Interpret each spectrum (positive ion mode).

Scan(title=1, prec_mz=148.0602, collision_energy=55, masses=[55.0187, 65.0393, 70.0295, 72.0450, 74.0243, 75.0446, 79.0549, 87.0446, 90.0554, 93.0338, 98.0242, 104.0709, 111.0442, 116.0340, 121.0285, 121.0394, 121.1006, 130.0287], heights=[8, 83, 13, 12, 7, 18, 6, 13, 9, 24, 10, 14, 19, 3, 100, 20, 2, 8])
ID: Ion C5H10NO4+, likely [M+H]+ of C5H9NO4; structure open. Much of the strong signal is not assigned to this ion. tR 535 s.

Scan(title=2, prec_mz=171.1489, charge="1+", collision_energy=55, masses=[55.0551, 69.0706, 72.0450, 73.0483, 83.0860, 89.0714, 171.1489], heights=[33, 5, 100, 3, 28, 37, 7], ion=["C4H7+", "C5H9+", "C3H6NO+ loss of C6H13N", "", "C6H11+ loss of C3H8N2O", "C3H9N2O+ loss of C6H10", "precursor"])
ID: Ion C9H19N2O+, likely [M+H]+ of C9H18N2O; structure open. Confidence 0.88. tR 536 s.
Ranked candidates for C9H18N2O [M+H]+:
- 3-Cyclohexyl-1,1-dimethylurea, CN(C)C(=O)NC1CCCCC1 (27%)
- other (73%)

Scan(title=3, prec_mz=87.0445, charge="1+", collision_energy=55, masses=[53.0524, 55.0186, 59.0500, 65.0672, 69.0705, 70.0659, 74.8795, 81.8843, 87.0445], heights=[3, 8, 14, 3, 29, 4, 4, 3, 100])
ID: Precursor loses CO to 59.0500, CH4O to 55.0186. tR 521 s.

Scan(title=4, prec_mz=370.1280, charge="1+", collision_energy=55, masses=[55.0187, 73.0474, 87.0445, 91.0578, 115.0391, 178.0775, 179.0853, 180.0879, 268.9778], heights=[22, 5, 30, 14, 47, 65, 100, 9, 6], ion=["C3H3O+", "", "C4H7O2+", "", "C5H7O3+", "C14H10+•", "C14H11+", "", ""])
ID: Best ion formula, uncertain: C20H20NO6+. Another ion of the same compound would help confirm this. Confidence 0.88. tR 528 s.

Scan(title=5, prec_mz=99.0807, charge="1+", collision_energy=55, masses=[53.0394, 55.0551, 57.0343, 79.0548, 81.0704, 82.0737, 99.0808], heights=[4, 18, 5, 27, 100, 5, 15], ion=["", "C4H7+ loss of C2H4O", "C3H5O+ loss of C3H6", "", "C6H9+ loss of H2O", "", "precursor"])
ID: Ion C6H11O+, likely [M+H]+ of C6H10O; structure open. Confidence 0.79. tR 530 s.
Ranked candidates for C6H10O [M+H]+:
- Cyclohexanone, O=C1CCCCC1 (25%)
- 3-methylcyclopentanone, CC1CCC(=O)C1 (8%)
- 4-hexen-3-one, CC=CC(=O)CC (7%)
- other (60%)

Scan(title=6, prec_mz=114.0914, charge="1+", collision_energy=55, masses=[55.0187, 55.0551, 57.0343, 57.0707, 59.0499, 60.9201, 67.0550, 68.0501, 69.0706, 71.0498, 72.0814, 72.9378, 73.0473, 73.0655, 79.0548, 87.0445, 90.9482, 91.0578, 91.9869, 95.0496, 95.0859, 96.0446, 96.0811, 97.0653, 114.0914], heights=[25, 21, 1, 1, 8, 1, 4, 1, 14, 1, 1, 8, 4, 4, 10, 11, 3, 9, 1, 1, 4, 3, 9, 3, 100], ion=["C3H3O+ loss of C3H9N", "C4H7+ loss of C2H5NO", "C3H5O+ loss of C3H7N", "C4H9+ loss of C2H3NO", "C3H7O+ loss of C3H5N", "", "C5H7+ loss of CH5NO", "", "C5H9+ loss of CH3NO", "", "", "", "", "C4H9O+ loss of C2H3N", "C6H7+ loss of H2O + NH3", "", "", "", "", "", "", "", "C6H10N+ loss of H2O", "C6H9O+ loss of NH3", "precursor"])
ID: Ion C6H12NO+, likely [M+H]+ of C6H11NO; structure open. Confidence 0.80. tR 533 s.
Ranked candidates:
- Caprolactam, OC1=NCCCCC1 as [M+H]+ (7%)
- Aminocaproic acid, NCCCCCC(=O)O as [M+H-H2O]+ (5%)
- other (88%)

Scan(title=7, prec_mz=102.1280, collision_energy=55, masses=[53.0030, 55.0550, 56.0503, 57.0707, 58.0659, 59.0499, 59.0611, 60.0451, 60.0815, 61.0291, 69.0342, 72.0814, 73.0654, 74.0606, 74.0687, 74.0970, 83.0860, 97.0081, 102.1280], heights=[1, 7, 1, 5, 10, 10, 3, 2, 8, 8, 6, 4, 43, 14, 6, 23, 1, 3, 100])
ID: Best ion formula, uncertain: C6H16N+. tR 537 s.

Scan(title=8, prec_mz=326.1380, charge="1+", collision_energy=55, masses=[72.0451, 87.0449, 104.0707, 178.0774, 179.0852, 180.0888], heights=[2, 2, 4, 63, 100, 11], ion=["", "", "", "C14H10+•", "C14H11+", ""])
ID: Best ion formula, uncertain: C19H20NO4+. Confidence 0.82. tR 534 s.

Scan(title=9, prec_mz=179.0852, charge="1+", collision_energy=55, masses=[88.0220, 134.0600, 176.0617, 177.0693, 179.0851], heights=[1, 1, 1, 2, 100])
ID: Composition C14H11+; not identified further. tR 533 s.

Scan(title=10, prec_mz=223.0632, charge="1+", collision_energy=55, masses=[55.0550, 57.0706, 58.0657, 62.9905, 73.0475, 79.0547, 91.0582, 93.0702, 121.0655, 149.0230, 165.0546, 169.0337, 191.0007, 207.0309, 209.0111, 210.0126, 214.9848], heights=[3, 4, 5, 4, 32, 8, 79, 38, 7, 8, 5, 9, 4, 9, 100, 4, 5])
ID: By mass alone: 93.0702 C7H9+, 79.0547 C6H7+. tR 533 s.

Scan(title=11, prec_mz=99.0807, collision_energy=55, masses=[53.0395, 55.0551, 57.0343, 72.0450, 79.0548, 81.0704, 82.0738, 99.0808], heights=[4, 17, 4, 3, 27, 100, 4, 16], ion=["", "C4H7+ loss of C2H4O", "", "", "", "C6H9+ loss of H2O", "", "precursor"])
ID: Ion C6H11O+, likely [M+H]+ of C6H10O; structure open. Confidence 0.79. tR 521 s.
Ranked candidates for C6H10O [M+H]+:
- Cyclohexanone, O=C1CCCCC1 (25%)
- 3-methylcyclopentanone, CC1CCC(=O)C1 (8%)
- 4-hexen-3-one, CC=CC(=O)CC (7%)
- other (60%)

Scan(title=12, prec_mz=89.0601, charge="1+", collision_energy=55, masses=[57.0343, 61.0292, 71.0498, 72.0451, 72.9378, 87.0047, 89.0601], heights=[2, 100, 2, 5, 2, 2, 3], ion=["", "C2H5O2+ loss of C2H4", "", "", "", "", "precursor"])
ID: Ion C4H9O2+, likely [M+H]+ of C4H8O2; structure open. Confidence 0.76. tR 541 s.
Ranked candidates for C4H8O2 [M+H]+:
- Ethyl acetate, CCOC(C)=O (41%)
- 2-methoxy-3-methyloxirane, COC1OC1C (5%)
- 2-methyloxetan-2-ol, CC1(O)CCO1 (4%)
- other (50%)

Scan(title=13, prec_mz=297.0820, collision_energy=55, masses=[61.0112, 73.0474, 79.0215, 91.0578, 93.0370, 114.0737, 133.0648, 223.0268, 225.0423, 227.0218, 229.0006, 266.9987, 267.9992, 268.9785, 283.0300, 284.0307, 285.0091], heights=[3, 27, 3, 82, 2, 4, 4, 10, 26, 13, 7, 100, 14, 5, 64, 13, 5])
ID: Reads as siloxane background ion. Confidence 0.95. tR 528 s.

Scan(title=14, prec_mz=370.1278, charge="1+", collision_energy=55, masses=[55.0187, 61.0111, 62.9904, 73.0474, 79.0217, 87.0444, 91.0578, 114.0735, 115.0391, 167.0552, 169.0344, 178.0774, 179.0852, 180.0886, 266.9989, 268.9777, 283.0323, 285.0100, 299.0615], heights=[25, 2, 2, 23, 4, 29, 85, 2, 44, 5, 2, 70, 100, 7, 3, 23, 2, 13, 4], ion=["C3H3O+", "", "", "", "", "C4H7O2+", "", "", "C5H7O3+", "C5H11O6+", "", "C14H10+•", "C14H11+", "", "", "", "", "", ""])
ID: Best ion formula, uncertain: C20H20NO6+. Another ion of the same compound would help confirm this. Confidence 0.78. tR 537 s.

Scan(title=15, prec_mz=99.0808, charge="1+", collision_energy=55, masses=[53.0395, 55.0551, 57.0343, 79.0548, 81.0704, 82.0737, 99.0807], heights=[4, 17, 5, 25, 100, 6, 15], ion=["C4H5+ loss of C2H6O", "C4H7+ loss of C2H4O", "C3H5O+ loss of C3H6", "", "C6H9+ loss of H2O", "", "precursor"])
ID: Ion C6H11O+, likely [M+H]+ of C6H10O; structure open. Confidence 0.79. tR 540 s.
Ranked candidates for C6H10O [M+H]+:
- Cyclohexanone, O=C1CCCCC1 (25%)
- 3-methylcyclopentanone, CC1CCC(=O)C1 (8%)
- 4-hexen-3-one, CC=CC(=O)CC (7%)
- other (60%)

Scan(title=16, prec_mz=115.0391, charge="1+", collision_energy=55, masses=[55.0187, 55.0551, 59.0500, 62.9906, 69.0705, 70.0659, 72.9377, 74.0971, 75.0267, 79.0548, 87.0445, 91.0578, 93.0371, 96.0449, 96.0810, 115.0392], heights=[100, 25, 14, 4, 14, 3, 2, 3, 40, 7, 56, 6, 66, 2, 3, 11], ion=["C3H3O+ loss of C2H4O2", "", "C3H7O+ loss of C2O2", "", "", "", "", "", "", "", "C4H7O2+ loss of CO", "", "", "", "", "precursor"])
ID: Best ion formula, uncertain: C5H7O3+. This scan alone may not settle the call. Confidence 0.79. tR 528 s.
Ranked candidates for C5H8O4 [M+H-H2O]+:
- 4-Methoxy-4-oxobutanoic acid, COC(=O)CCC(=O)O (13%)
- Glutaric acid, O=C(O)CCCC(=O)O (4%)
- other (83%)

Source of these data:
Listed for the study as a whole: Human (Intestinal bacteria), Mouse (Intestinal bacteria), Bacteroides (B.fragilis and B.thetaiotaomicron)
Mass spectrometer: Thermo Q-Exactive HF
Treatment: 13C-labelled inulin tracer
Method: Fmoc-derivatization-LC-HRMS
Material: culture medium supernatant
Time: 24 h
Dataset: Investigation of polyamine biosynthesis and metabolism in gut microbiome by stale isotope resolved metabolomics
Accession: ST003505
